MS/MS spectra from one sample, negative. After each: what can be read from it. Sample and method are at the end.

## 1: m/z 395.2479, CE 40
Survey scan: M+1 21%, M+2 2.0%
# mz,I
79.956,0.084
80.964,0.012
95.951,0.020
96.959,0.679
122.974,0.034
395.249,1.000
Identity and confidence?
C19H39O6S-; most likely C19H40O6S as [M-H]-. No structure assigned. Retention 1.2 min.

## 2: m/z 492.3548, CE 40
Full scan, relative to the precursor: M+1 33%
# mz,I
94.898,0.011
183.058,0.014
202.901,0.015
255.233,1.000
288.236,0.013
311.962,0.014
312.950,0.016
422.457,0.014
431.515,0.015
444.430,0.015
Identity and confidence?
Candidate ion formulas, none certain: C25H50NO8-, score 0.83. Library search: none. Retention 1.2 min.

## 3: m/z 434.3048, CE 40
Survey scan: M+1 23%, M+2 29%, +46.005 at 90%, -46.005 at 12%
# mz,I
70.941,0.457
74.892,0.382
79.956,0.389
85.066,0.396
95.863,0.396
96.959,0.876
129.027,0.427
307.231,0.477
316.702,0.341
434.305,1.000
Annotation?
Ion formula probably C22H45NO5P-. This ion alone may not settle the call. Some main peaks are unassigned, so the spectrum may be mixed. Retention 1.3 min.

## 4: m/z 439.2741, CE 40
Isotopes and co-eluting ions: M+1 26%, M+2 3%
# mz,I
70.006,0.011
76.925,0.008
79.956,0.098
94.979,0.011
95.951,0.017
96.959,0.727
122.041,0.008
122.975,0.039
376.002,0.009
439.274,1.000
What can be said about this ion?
Ion formula probably C21H43O7S-. Retention 1.3 min.

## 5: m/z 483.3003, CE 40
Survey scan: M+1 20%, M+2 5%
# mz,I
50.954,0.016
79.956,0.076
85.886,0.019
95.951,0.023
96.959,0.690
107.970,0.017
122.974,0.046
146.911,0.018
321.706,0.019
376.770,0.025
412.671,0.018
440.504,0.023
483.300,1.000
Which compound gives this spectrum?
Ion formula probably C23H47O8S-. Retention 1.3 min.

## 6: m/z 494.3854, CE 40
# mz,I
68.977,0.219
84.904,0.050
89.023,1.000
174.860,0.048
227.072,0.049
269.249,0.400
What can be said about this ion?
Ion formula C29H52NO5-; adduct and structure open. Retention 1.4 min.

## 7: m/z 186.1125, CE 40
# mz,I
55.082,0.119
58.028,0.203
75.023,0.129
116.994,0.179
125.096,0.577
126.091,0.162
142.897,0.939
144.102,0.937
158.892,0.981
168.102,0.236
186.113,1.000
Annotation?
Ion formula probably C9H16NO3-. Retention 1.4 min.

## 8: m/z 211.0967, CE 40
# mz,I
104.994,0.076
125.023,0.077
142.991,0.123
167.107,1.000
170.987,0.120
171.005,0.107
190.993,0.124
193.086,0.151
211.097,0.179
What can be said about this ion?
Precursor loses H2O to 193.086, CO2 to 167.107. Formula: undetermined. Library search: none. Retention 1.4 min.

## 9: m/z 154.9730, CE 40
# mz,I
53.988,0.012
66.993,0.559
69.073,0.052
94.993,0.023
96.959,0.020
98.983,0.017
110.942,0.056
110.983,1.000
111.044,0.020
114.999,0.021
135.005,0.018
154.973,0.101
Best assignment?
Reads as inorganic or metal-containing ion. Retention 1.4 min.

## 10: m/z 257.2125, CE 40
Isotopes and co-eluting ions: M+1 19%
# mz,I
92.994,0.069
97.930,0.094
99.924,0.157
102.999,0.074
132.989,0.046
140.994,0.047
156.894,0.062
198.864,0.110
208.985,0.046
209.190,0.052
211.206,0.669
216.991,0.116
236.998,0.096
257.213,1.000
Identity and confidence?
Ion formula C15H29O3-; adduct and structure open. Retention 1.5 min.

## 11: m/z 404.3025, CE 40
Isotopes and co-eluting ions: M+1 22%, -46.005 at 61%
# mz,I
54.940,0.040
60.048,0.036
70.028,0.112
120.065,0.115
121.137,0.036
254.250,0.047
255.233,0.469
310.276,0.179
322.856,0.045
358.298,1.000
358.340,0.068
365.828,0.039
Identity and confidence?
Ion formula C21H42NO6-; adduct and structure open. Retention 1.6 min.

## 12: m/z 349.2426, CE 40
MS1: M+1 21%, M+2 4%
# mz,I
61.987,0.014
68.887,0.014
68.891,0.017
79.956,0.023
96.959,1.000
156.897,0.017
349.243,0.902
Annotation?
Ion formula probably C18H37O4S-. Retention 1.6 min.

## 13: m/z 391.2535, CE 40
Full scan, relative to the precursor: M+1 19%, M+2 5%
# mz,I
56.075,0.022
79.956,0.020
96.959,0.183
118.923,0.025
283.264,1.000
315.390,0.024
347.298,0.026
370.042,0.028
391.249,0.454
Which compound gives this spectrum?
Candidate ion formulas, none certain: C20H39O5S-, score 0.15. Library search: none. Retention 1.6 min.

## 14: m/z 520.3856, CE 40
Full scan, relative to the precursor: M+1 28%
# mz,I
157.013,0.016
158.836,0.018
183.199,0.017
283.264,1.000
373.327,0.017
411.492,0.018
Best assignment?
Candidate ion formulas, none certain: C27H54NO8-, score 0.73. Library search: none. Retention 1.7 min.

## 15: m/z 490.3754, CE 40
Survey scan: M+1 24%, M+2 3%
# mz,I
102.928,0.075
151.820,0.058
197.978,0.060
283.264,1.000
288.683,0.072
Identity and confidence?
Candidate ion formulas, none certain: C26H52NO7-, score 0.62. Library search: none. Retention 1.8 min.

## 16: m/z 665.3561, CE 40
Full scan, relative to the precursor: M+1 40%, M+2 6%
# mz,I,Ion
59.087,0.050,C4H11-
59.091,0.055,
70.048,0.087,
72.050,0.048,
100.860,0.055,
115.919,0.068,
457.241,0.241,C27H37O4S-
460.701,0.059,
502.474,0.062,
585.398,0.574,C36H57O4S- (loss of SO3)
665.356,1.000,C36H57O7S2- (precursor)
What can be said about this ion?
Ion formula probably C36H57O7S2-. Retention 1.8 min.
Chance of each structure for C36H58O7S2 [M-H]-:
  30% 4-dodecyl-2-(5-dodecyl-2-sulfophenoxy)benzenesulfonic acid, CCCCCCCCCCCCc1ccc(S(=O)(=O)O)c(Oc2cc(CCCCCCCCCCCC)ccc2S(=O)(=O)O)c1
  11% 2-dodecyl-3-(2-dodecyl-3-sulfophenoxy)benzenesulfonic acid, CCCCCCCCCCCCc1c(Oc2cccc(S(=O)(=O)O)c2CCCCCCCCCCCC)cccc1S(=O)(=O)O
  59% not listed

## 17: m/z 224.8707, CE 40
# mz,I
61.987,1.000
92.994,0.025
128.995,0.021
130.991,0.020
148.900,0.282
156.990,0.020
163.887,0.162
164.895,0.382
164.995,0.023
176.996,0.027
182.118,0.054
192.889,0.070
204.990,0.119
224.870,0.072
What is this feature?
Reads as inorganic or metal-containing ion. The spectrum may be mixed. Retention 1.9 min.

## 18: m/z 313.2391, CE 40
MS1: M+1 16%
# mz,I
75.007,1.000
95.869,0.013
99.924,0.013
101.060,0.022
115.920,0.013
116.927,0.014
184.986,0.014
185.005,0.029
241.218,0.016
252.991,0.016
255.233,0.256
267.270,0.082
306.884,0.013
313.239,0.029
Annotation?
C18H33O4-; most likely C18H34O4 as [M-H]-. No structure assigned. Some main peaks are unassigned, so the spectrum may be mixed. Retention 2.1 min.

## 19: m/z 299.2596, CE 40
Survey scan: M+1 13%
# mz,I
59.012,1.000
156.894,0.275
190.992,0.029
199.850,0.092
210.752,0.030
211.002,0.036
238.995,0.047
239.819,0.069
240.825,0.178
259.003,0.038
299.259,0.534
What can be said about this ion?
Ion formula probably C18H35O3-. Some main peaks are unassigned, so the spectrum may be mixed. Retention 2.2 min.

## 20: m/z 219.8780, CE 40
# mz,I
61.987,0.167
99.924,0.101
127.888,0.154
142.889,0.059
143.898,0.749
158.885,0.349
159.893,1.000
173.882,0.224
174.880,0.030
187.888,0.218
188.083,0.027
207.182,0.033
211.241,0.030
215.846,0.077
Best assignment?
Reads as inorganic or metal-containing ion. Retention 2.2 min.

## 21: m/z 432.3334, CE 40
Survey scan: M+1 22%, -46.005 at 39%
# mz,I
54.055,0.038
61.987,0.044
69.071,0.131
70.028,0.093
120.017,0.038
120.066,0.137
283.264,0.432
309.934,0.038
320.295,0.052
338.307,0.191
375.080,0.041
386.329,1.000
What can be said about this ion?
Ion formula probably C23H46NO6-. Retention 2.2 min.

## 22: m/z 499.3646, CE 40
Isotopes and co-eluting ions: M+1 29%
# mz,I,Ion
57.033,0.045,
97.064,0.104,
102.928,0.020,
123.081,0.052,C8H11O-
125.096,1.000,
144.884,0.020,
169.086,0.028,
187.097,0.364,C9H15O4-
243.124,0.161,C12H19O5-
255.233,0.691,C16H31O2-
261.135,0.242,C12H21O6-
499.368,0.150,C28H51O7- (precursor)
What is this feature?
Ion formula C28H51O7-; adduct and structure open. Class: Glycerolipids. Retention 2.3 min.

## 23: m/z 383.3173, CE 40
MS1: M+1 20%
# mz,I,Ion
52.977,0.024,
102.927,0.034,
115.919,0.037,
238.993,0.041,
258.999,0.032,
321.317,0.639,C22H41O- (loss of CH2O3)
343.013,0.027,
365.308,0.166,
383.318,1.000,C23H43O4- (precursor)
Which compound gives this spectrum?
C23H43O4-; most likely C23H44O4 as [M-H]-. No structure assigned. Class: Fatty Acyls. Retention 2.7 min.

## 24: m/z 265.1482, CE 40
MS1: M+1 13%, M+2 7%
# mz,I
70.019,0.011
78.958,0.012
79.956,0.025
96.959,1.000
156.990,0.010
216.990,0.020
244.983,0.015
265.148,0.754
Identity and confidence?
Ion formula probably C12H25O4S-. This spectrum alone may not be enough to confirm it. Retention 2.7 min.

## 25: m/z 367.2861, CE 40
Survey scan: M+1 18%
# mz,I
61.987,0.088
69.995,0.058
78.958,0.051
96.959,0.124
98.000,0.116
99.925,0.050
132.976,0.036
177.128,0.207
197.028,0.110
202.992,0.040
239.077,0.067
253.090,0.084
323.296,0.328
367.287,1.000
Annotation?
Ion formula C22H39O4-; adduct and structure open. Retention 2.7 min.

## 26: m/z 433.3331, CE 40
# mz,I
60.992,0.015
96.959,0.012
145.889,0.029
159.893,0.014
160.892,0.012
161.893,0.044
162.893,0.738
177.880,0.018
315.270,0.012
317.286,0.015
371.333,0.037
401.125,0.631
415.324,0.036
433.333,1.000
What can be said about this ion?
Ion formula probably C27H45O4-. Some main peaks are unassigned, so the spectrum may be mixed. The spectrum may be mixed. Retention 2.7 min.

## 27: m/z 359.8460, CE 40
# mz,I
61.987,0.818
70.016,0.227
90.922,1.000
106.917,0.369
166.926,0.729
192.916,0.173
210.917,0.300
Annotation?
Reads as inorganic or metal-containing ion. Retention 2.7 min.

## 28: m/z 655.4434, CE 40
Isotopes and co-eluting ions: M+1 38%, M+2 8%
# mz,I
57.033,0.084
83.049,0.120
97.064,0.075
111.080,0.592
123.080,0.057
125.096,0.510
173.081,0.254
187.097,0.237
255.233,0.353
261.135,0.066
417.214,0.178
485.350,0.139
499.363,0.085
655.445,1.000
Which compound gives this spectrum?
Ion formula C36H63O10-; adduct and structure open. Retention 2.8 min.

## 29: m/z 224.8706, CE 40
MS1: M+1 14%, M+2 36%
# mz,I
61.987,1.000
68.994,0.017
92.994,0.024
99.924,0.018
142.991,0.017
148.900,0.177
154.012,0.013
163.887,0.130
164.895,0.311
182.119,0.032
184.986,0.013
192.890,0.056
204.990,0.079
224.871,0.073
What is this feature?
Reads as inorganic or metal-containing ion. Retention 2.8 min.

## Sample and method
Sample origin: Mus musculus
Acquired on: Thermo Q Exactive Plus Orbitrap
Study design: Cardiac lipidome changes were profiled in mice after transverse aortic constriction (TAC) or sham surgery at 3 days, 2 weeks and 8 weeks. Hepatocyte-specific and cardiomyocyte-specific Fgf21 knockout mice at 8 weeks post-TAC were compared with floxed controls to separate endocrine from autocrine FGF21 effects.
Method: negative ion mode, reversed phase C18
Treatment: sham surgery (control)
Material: heart
Genotype: Fgf21 floxed control (wild type)
Time: 8 weeks post-surgery
Data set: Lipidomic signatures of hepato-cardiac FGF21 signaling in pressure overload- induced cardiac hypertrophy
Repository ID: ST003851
